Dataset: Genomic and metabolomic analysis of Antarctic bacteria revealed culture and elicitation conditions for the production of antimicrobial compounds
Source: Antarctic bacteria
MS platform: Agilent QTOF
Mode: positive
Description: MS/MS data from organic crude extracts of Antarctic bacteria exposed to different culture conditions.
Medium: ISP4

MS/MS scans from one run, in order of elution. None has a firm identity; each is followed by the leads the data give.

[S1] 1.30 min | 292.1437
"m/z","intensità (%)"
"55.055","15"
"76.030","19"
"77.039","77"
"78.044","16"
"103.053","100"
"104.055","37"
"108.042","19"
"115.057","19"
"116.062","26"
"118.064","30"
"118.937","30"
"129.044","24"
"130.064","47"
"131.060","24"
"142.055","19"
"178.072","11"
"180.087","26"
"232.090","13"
Tentative composition C18H18N3O+. (p = 0.53).
Fragment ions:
  55.055: C4H7+
  77.039: C6H5+
  103.053: C8H7+
  118.064: C8H8N+
  129.044: C8H5N2+
  130.064: C9H8N+
  131.060: C8H7N2+

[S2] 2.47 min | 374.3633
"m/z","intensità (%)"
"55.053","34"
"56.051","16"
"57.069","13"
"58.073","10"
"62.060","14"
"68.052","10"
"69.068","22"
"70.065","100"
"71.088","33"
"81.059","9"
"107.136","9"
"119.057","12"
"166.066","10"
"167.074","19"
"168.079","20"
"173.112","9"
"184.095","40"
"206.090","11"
Ranked ion formulas (unconfirmed): C22H48NO3+ (score 0.30, explains 55%). Low-mass fragments fit 70.065 C4H8N+, 62.060 C2H8NO+, 57.069 C4H9+, 55.053 C4H7+. Possible markers: 70.065 (proline immonium).

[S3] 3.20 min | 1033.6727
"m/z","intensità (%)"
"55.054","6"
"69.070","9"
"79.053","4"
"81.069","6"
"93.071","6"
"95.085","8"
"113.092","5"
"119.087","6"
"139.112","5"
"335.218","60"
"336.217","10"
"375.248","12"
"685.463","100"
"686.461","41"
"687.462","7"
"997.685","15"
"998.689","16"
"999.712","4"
Low-mass fragments fit 93.071 C7H9+, 69.070 C5H9+, 55.054 C4H7+.

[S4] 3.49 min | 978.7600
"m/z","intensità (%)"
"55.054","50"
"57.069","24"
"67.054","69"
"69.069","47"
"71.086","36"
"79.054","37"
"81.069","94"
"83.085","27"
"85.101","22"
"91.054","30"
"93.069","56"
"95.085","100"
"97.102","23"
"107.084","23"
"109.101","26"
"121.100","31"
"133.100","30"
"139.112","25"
Tentative composition C57H104NO11+. (p = 0.67).
Fragment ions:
  55.054: C4H7+
  57.069: C4H9+
  67.054: C5H7+
  69.069: C5H9+
  71.086: C5H11+
  79.054: C6H7+
  81.069: C6H9+
  83.085: C6H11+
  85.101: C6H13+
  91.054: C7H7+
  93.069: C7H9+
  95.085: C7H11+
  97.102: C7H13+
  107.084: C8H11+
  109.101: C8H13+
  121.100: C9H13+
  133.100: C10H13+
  139.112: C9H15O+
